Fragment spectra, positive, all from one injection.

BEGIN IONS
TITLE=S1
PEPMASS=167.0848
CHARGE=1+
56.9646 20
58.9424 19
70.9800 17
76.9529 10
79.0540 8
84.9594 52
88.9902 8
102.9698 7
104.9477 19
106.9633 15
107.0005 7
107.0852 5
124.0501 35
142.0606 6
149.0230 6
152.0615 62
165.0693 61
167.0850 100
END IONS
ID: Ion formula probably C13H11+. Observed at 730 s.

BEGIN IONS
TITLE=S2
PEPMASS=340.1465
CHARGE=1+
57.0697 1
73.0464 2
88.0752 2
91.0569 3
114.0908 10 C6H12NO+
210.0364 12 C13H8NS+
221.1064 28 C15H13N2+
247.1222 4 C17H15N2+ (loss of C2H7NOS)
253.0784 100 C15H13N2S+ (loss of C4H9NO)
279.0940 18 C17H15N2S+ (loss of C2H7NO)
340.1465 29 C19H22N3OS+ (precursor)
END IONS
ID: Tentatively Quetiapine Hydroxy Impurity, OCCN1CCN(C2=Nc3ccccc3Sc3ccccc32)CC1 (C19H21N3OS, [M+H]+). Class: Benzothiazepines. Observed at 729 s.
Structure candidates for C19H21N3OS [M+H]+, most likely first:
  0.70 Quetiapine Hydroxy Impurity, OCCN1CCN(C2=Nc3ccccc3Sc3ccccc32)CC1
  0.03 [CH2-][S+]1C2=C(C=C=C2)C(N2CCN(CCO)CC2)=Nc2ccccc21 (in silico)
  0.27 none of these

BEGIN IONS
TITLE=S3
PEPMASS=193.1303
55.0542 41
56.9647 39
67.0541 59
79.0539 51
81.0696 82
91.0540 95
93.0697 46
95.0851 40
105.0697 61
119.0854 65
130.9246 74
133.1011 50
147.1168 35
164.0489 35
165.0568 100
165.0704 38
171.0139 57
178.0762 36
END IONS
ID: Composition C9H18N2NaO+; not identified further. Another ion of the same compound would help confirm this. Observed at 730 s.

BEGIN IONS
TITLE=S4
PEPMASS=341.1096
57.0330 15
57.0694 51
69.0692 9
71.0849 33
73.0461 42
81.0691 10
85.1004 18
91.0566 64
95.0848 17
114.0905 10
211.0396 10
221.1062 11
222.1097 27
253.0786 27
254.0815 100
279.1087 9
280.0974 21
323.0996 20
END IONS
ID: Composition C16H18N2NaO5+; not identified further. Another ion of the same compound would help confirm this. Observed at 729 s.

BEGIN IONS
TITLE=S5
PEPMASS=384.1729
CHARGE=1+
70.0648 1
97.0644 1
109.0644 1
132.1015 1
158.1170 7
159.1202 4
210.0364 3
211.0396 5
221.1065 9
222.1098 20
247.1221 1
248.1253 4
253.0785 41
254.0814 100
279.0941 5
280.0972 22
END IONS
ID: [M+H]+ of C21H25N3O2S, probably Quetiapine, OCCOCCN1CCN(C2=Nc3ccccc3Sc3ccccc32)CC1. Much of the strong signal is not assigned to this ion. Observed at 730 s.

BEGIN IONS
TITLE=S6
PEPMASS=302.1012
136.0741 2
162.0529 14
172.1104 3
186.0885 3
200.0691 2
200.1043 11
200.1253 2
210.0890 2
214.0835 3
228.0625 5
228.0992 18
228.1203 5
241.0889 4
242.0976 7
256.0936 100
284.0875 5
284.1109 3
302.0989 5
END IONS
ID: Composition C16H16NO5+; not identified further. This scan alone may not settle the call. Observed at 729 s.

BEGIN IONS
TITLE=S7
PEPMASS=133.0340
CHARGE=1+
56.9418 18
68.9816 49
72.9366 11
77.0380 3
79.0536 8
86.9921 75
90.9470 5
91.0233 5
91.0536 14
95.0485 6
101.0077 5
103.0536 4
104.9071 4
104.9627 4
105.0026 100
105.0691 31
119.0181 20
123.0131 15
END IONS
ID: Reads as magnesium adduct ion (MgC3H9O4+). Observed at 730 s.

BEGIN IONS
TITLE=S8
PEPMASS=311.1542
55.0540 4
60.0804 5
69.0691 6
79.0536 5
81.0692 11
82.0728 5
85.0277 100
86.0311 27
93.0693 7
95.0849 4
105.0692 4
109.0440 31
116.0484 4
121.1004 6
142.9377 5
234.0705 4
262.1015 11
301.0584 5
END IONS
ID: Composition C19H20FN2O+; not identified further. Much of the strong signal is not assigned to this ion. Observed at 729 s.

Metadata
Sample origin: Homo sapiens
Instrument: Orbitrap Fusion Lumos
Method: C18 HSS T3, positive mode
Extract: cold ethanol protein precipitation
Material: plasma (NIST SRM 1950)
Dataset: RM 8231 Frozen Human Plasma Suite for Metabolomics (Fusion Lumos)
